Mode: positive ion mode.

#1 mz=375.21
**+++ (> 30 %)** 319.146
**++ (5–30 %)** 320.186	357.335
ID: No confident formula. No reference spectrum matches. RT = 41.3 min

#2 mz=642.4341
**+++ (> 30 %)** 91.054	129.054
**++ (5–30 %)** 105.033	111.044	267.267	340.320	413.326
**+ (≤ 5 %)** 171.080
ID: Low-mass fragments fit 129.054 C6H9O3+, 111.044 C6H7O2+, 91.054 C7H7+. No confident formula. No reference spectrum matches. RT = 43.0 min

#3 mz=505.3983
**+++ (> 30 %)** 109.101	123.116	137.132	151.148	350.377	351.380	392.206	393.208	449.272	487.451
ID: Low-mass fragments fit 151.148 C11H19+, 137.132 C10H17+, 123.116 C9H15+, 109.101 C8H13+. No confident formula. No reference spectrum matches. RT = 42.1 min

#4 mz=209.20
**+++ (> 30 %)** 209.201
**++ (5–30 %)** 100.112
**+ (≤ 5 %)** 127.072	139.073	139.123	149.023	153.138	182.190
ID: Low-mass fragments fit 153.138 C9H17N2+, 139.123 C8H15N2+, 100.112 C6H14N+. No confident formula. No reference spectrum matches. RT = 42.4 min

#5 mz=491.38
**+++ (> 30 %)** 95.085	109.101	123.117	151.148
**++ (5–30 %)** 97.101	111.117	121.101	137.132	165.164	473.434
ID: Low-mass fragments fit 165.164 C12H21+, 151.148 C11H19+, 137.132 C10H17+, 123.117 C9H15+, 121.101 C9H13+, 111.117 C8H15+, 109.101 C8H13+, 97.101 C7H13+, 95.085 C7H11+. No confident formula. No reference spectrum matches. RT = 43.4 min

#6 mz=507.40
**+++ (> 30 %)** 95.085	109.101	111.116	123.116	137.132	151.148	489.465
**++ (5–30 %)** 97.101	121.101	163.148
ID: Low-mass fragments fit 163.148 C12H19+, 151.148 C11H19+, 137.132 C10H17+, 123.116 C9H15+, 121.101 C9H13+, 111.116 C8H15+, 109.101 C8H13+, 97.101 C7H13+, 95.085 C7H11+. No confident formula. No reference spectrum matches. RT = 43.4 min

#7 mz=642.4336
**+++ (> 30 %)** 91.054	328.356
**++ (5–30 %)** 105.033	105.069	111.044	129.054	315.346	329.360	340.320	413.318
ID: Low-mass fragments fit 129.054 C6H9O3+, 105.069 C8H9+, 91.054 C7H7+. No confident formula. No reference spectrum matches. RT = 41.0 min

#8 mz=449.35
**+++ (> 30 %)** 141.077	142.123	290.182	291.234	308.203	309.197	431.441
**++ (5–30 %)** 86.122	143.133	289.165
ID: Low-mass fragments fit 142.123 C8H16NO+, 141.077 C5H9N4O+. No confident formula. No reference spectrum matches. RT = 44.0 min

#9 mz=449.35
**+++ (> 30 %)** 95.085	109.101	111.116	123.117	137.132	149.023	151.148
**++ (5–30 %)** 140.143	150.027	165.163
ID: Low-mass fragments fit 165.163 C12H21+, 151.148 C11H19+, 140.143 C9H18N+, 137.132 C10H17+, 123.117 C9H15+, 111.116 C8H15+, 109.101 C8H13+, 95.085 C7H11+. No confident formula. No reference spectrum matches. RT = 42.9 min

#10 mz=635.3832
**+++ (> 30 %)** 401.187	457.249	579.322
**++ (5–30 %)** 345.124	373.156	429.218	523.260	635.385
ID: No confident formula. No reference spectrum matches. RT = 41.8 min

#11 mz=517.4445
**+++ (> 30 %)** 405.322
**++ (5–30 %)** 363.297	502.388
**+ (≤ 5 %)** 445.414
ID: No confident formula. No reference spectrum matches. RT = 42.4 min

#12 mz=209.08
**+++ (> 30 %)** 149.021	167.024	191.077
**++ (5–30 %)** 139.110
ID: Probably not a sample metabolite as such: calcium adduct ion, CaC5H17N2O4+. This scan alone may not settle the call. RT = 43.6 min

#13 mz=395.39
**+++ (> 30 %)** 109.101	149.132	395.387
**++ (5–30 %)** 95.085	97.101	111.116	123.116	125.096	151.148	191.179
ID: Low-mass fragments fit 151.148 C11H19+, 149.132 C11H17+, 125.096 C8H13O+, 123.116 C9H15+, 111.116 C8H15+, 109.101 C8H13+, 97.101 C7H13+, 95.085 C7H11+. No confident formula. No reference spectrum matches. RT = 43.5 min

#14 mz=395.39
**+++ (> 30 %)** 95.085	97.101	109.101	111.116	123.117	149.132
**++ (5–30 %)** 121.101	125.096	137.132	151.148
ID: Low-mass fragments fit 151.148 C11H19+, 149.132 C11H17+, 137.132 C10H17+, 125.096 C8H13O+, 123.117 C9H15+, 121.101 C9H13+, 111.116 C8H15+, 109.101 C8H13+, 97.101 C7H13+, 95.085 C7H11+. No confident formula. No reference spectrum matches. RT = 42.5 min

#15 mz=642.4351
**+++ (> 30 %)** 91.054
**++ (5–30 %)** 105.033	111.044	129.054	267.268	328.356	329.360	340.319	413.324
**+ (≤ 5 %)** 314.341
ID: Low-mass fragments fit 129.054 C6H9O3+, 91.054 C7H7+. No confident formula. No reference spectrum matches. RT = 41.9 min

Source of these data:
Species: Homo sapiens
Mass spectrometer: LTQ Orbitrap Velos
Study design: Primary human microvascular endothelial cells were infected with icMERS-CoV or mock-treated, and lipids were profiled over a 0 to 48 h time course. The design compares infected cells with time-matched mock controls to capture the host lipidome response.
Treatment: mock infection
Method: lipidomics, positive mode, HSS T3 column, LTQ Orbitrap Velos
Extract: MPLEx chloroform phase (lipids)
Time: 24 h
Material: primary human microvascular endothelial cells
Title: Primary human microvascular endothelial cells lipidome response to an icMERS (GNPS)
